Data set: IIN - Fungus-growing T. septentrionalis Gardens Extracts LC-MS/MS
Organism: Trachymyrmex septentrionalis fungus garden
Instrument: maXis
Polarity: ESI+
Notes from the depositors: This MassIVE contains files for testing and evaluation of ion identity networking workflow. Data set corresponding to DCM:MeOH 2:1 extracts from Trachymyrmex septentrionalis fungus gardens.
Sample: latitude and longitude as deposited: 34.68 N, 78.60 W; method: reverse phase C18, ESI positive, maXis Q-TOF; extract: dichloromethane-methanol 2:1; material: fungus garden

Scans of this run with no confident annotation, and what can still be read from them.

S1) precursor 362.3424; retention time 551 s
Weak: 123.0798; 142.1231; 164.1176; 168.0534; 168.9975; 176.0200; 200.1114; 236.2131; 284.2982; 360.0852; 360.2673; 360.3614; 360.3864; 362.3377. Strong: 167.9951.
Tentative composition C24H44NO+. A better scan would help confirm this. Much of the strong signal is not assigned to this ion.

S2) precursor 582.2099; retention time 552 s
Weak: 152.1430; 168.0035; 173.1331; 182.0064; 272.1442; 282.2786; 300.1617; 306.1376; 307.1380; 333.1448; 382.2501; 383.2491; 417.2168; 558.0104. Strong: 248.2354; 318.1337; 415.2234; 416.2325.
By mass alone: 173.1331 C13H17+, 152.1430 C10H18N+. Formula: undetermined. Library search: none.

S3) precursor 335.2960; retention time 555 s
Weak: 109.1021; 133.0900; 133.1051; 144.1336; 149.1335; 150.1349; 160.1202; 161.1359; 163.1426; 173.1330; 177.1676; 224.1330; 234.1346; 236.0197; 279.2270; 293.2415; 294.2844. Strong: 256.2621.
By mass alone: 149.1335 C11H17+, 109.1021 C8H13+. Formula: undetermined. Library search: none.

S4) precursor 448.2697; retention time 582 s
Weak: 109.1024 [C8H13+]; 120.0844 [C5H14NS+]; 137.1342; 165.1700; 168.0622; 168.9987; 169.9888; 200.9547; 246.1317 [C15H20NS+]; 258.1877; 265.2086; 281.1572; 282.2786; 283.2390; 352.1843; 373.3126; 448.2631. Strong: 167.9934 [C7H6NS2+].
Tentative composition C26H42NOS2+.

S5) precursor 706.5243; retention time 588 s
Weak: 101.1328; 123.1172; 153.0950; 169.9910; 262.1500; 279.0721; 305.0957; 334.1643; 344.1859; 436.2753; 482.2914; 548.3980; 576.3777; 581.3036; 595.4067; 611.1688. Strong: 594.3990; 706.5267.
By mass alone: 123.1172 C9H15+, 101.1328 C7H17+. Formula: undetermined. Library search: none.

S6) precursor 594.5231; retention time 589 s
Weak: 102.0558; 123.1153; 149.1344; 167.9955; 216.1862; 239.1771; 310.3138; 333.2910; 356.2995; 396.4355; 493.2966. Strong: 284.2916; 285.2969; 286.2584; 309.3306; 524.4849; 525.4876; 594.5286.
Tentative composition C40H68NO2+. Much of the strong signal is not assigned to this ion.

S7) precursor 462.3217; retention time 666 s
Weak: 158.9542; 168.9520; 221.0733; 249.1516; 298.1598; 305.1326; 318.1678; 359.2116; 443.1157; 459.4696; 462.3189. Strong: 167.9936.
Candidate ion formulas, none certain: C27H44NO5+ (48% of fragment height). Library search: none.

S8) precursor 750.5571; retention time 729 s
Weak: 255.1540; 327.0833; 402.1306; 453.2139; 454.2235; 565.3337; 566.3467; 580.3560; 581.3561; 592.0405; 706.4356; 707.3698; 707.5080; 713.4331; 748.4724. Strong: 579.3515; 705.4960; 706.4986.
Neutral losses: C2H7N to 705.4960. Candidate ion formulas, none certain: C40H81NO9P+ (76% of fragment height). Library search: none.

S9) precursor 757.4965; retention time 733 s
Weak: 113.0989; 162.9766 [C2H5NaO5P+]; 176.9983; 184.0719; 185.0800 [C9H13O4+]; 190.9193; 191.1908; 196.0083; 239.2294; 314.8197; 349.8405; 508.2747; 563.5043; 564.4961; 575.5000; 617.5476 [C38H74NaO4+ loss of CHO6P]; 618.5443. Strong: 195.0032 [C3H9NaO6P+].
Tentative composition C39H75NaO10P+.
